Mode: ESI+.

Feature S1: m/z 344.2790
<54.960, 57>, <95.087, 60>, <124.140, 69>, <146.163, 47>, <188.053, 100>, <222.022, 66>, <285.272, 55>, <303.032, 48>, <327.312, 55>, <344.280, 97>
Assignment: Formula: undetermined. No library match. Retention 989 s. Collision energy 15.

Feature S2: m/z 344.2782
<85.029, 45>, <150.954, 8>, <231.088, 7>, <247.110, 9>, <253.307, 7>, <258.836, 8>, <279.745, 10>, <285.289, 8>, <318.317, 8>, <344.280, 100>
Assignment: Best ion formula, uncertain: C19H38NO4+. This spectrum alone may not be enough to confirm it. Retention 1019 s. Collision energy 15.

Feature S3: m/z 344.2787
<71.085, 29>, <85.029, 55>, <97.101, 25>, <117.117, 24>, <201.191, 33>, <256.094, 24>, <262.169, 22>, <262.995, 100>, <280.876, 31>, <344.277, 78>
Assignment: Formula: undetermined. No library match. Retention 999 s. Collision energy 15.

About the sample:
Acquired on: Waters SYNAPT G2-S
